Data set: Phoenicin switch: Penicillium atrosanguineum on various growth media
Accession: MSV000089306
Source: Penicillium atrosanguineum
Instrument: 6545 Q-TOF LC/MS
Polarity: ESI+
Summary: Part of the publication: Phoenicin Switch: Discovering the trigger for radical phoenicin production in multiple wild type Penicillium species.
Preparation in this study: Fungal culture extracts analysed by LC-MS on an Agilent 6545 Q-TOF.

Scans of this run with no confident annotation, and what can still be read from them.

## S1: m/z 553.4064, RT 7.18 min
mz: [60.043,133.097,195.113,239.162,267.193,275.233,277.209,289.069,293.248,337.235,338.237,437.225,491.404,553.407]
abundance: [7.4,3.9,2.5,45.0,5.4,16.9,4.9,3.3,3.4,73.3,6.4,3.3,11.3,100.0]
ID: C30H58NaO7+; most likely C30H58O7 as [M+Na]+. No structure assigned. Another ion of the same compound would help confirm this. Confidence 0.78.
Peak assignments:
  239.162 C12H24NaO3+
  267.193 C14H28NaO3+
  293.248 C19H33O2+
  337.235 C18H34NaO4+
  553.407 C30H58NaO7+ (precursor)

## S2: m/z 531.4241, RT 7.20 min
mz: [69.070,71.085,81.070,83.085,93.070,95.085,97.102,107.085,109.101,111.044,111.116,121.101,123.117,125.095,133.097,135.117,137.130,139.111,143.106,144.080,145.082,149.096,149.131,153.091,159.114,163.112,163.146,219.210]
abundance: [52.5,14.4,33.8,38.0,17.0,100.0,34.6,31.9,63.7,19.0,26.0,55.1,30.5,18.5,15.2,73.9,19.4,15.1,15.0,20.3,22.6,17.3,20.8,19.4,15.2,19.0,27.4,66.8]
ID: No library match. No formula scored well. Small ions: 163.112 C11H15O+, 149.096 C10H13O+, 144.080 C10H10N+, 139.111 C9H15O+, 135.117 C10H15+, 133.097 C5H13N2O2+, 123.117 C9H15+, 121.101 C9H13+, 111.044 C6H7O2+, 109.101 C8H13+, 107.085 C8H11+, 97.102 C7H13+, 93.070 C7H9+, 83.085 C6H11+, 81.070 C6H9+, 71.085 C5H11+, 69.070 C5H9+.

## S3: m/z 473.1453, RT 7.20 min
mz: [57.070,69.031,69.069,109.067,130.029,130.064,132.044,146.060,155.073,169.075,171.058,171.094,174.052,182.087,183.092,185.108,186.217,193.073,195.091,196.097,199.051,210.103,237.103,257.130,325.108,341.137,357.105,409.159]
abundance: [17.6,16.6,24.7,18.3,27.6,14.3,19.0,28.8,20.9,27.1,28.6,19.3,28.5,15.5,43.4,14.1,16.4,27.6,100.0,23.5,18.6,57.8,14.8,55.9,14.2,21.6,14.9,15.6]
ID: C25H21N4O6+; most likely C25H20N4O6 as [M+H]+. No structure assigned. Class: Carboxylic acids and derivatives. Confidence 0.75.
Peak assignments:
  57.070 C4H9+
  132.044 C8H6NO+
  146.060 C9H8NO+
  155.073 C11H9N+•
  183.092 C12H11N2+
  193.073 C10H11NO3+•
  195.091 C13H11N2+
  210.103 C13H12N3+
  237.103 C15H13N2O+

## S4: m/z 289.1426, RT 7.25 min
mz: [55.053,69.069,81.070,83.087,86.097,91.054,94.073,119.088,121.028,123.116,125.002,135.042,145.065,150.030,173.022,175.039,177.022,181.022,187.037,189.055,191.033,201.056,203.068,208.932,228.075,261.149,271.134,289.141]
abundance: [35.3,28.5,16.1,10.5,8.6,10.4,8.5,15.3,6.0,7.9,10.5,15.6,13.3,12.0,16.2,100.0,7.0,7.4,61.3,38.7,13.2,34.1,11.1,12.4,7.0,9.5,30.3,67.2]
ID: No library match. No formula scored well. Small ions: 91.054 C7H7+, 86.097 C5H12N+, 81.070 C6H9+.

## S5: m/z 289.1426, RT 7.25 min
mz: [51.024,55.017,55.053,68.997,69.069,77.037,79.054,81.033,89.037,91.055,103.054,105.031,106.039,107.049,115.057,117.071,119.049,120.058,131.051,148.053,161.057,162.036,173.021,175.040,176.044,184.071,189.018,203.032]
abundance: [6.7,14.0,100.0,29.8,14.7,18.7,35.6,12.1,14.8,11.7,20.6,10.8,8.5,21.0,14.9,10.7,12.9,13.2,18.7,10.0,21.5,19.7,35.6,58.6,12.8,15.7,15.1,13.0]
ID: Tentative composition C17H21O4+.

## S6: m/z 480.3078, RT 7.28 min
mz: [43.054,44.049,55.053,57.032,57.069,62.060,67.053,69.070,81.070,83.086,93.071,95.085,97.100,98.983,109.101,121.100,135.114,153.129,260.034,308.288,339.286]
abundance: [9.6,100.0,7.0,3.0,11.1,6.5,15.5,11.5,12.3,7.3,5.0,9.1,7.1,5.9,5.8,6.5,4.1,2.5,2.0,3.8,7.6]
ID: Tentatively the lipid LPE 18:1 (C23H46NO7P, [M+H]+). Confidence 0.60.
Peak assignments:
  43.054 C3H7+
  44.049 C2H6N+
  55.053 C4H7+
  62.060 C2H8NO+
  67.053 C5H7+
  69.070 C5H9+
  81.070 C6H9+
  83.086 C6H11+
  95.085 C7H11+
  97.100 C7H13+
  109.101 C8H13+
  121.100 C9H13+

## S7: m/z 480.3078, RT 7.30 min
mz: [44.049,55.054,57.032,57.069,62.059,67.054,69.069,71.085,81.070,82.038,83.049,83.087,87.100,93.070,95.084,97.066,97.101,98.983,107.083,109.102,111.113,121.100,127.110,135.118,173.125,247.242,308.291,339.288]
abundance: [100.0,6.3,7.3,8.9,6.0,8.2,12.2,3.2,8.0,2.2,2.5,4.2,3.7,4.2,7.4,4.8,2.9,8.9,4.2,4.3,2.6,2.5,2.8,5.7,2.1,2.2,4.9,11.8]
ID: Tentatively the lipid LPE 18:1 (C23H46NO7P, [M+H]+). Confidence 0.60.
Peak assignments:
  44.049 C2H6N+
  55.054 C4H7+
  57.069 C4H9+
  67.054 C5H7+
  69.069 C5H9+
  81.070 C6H9+
  93.070 C7H9+
  95.084 C7H11+
  109.102 C8H13+
  339.288 C21H39O3+

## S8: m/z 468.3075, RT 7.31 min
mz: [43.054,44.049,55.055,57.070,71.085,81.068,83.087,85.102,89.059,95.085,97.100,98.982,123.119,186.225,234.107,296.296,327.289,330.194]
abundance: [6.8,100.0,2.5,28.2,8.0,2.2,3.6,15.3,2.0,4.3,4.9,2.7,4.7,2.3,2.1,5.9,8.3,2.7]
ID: The ion is C22H47NO7P+. Class: Glycerophospholipids. This scan alone may not settle the call. Confidence 0.98.
Peak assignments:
  43.054 C3H7+
  44.049 C2H6N+
  57.070 C4H9+
  71.085 C5H11+
  85.102 C6H13+
  95.085 C7H11+
  97.100 C7H13+
  327.289 C20H39O3+

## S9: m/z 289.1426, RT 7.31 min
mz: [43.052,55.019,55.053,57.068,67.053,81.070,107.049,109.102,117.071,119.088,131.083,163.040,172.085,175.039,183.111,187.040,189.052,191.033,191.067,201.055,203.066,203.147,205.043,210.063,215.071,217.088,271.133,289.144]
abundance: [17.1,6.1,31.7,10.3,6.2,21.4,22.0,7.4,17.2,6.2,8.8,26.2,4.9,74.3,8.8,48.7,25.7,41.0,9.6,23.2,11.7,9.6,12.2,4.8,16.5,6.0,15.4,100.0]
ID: Tentative composition C17H21O4+. This scan alone may not settle the call. Confidence 0.88.
Peak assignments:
  81.070 C6H9+
  107.049 C7H7O+
  109.102 C8H13+
  175.039 C10H7O3+
  187.040 C11H7O3+
  191.033 C10H7O4+
  201.055 C12H9O3+
  215.071 C13H11O3+
  271.133 C17H19O3+
  289.144 C17H21O4+ (precursor)

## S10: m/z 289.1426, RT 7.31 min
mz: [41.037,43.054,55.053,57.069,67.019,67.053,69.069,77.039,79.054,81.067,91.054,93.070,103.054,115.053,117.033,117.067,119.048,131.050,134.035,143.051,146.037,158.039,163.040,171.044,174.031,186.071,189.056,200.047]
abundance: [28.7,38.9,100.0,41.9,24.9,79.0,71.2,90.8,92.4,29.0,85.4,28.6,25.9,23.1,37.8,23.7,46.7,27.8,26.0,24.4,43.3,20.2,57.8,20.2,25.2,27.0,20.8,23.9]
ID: Tentative composition C17H21O4+. Confidence 0.90.
Peak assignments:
  43.054 C3H7+
  57.069 C4H9+
  67.053 C5H7+
  69.069 C5H9+
  77.039 C6H5+
  79.054 C6H7+
  91.054 C7H7+
  93.070 C7H9+
  103.054 C8H7+
  115.053 C9H7+
  117.033 C8H5O+
  134.035 C8H6O2+•
  146.037 C9H6O2+•
  171.044 C11H7O2+
  174.031 C10H6O3+•
  200.047 C12H8O3+•

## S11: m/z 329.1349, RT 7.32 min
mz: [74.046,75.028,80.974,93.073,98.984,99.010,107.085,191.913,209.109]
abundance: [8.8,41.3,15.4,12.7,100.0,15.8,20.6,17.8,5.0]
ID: C17H22NaO5+; most likely C17H22O5 as [M+Na]+. No structure assigned. Another ion of the same compound would help confirm this. Confidence 0.89.
Peak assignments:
  107.085 C8H11+

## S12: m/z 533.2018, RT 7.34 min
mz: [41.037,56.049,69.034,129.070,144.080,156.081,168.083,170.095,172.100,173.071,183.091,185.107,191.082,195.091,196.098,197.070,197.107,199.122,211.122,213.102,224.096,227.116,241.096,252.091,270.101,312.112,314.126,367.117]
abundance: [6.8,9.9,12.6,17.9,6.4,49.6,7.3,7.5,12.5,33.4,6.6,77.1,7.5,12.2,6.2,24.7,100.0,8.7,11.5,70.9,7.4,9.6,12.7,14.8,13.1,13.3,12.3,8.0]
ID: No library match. No formula scored well. Small ions: 156.081 C11H10N+, 144.080 C10H10N+, 129.070 C10H9+, 69.034 C4H5O+, 56.049 C3H6N+.

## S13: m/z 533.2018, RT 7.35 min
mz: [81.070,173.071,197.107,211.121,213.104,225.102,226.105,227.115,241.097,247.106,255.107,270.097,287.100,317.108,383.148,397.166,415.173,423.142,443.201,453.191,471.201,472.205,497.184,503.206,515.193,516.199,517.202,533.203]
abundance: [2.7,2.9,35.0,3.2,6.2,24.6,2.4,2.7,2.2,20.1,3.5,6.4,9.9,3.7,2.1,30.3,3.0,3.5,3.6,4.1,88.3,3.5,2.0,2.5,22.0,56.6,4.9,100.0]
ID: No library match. No formula scored well.

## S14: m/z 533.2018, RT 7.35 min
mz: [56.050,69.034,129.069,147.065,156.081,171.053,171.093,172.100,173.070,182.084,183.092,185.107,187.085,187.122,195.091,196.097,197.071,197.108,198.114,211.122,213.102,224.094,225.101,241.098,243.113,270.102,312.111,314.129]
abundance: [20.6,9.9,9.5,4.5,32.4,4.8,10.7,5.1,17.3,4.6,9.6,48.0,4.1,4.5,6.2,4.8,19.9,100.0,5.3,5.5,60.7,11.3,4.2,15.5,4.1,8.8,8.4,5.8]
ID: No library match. No formula scored well. Small ions: 156.081 C11H10N+, 69.034 C4H5O+, 56.050 C3H6N+.

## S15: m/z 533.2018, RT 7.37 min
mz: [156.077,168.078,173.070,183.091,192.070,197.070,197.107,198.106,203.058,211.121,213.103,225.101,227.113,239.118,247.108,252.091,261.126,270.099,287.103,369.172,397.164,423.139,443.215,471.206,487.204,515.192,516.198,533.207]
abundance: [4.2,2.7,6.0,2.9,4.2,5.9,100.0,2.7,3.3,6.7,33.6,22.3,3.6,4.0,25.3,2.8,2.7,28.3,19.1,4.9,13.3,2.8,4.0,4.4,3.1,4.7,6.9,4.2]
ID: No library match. No formula scored well.
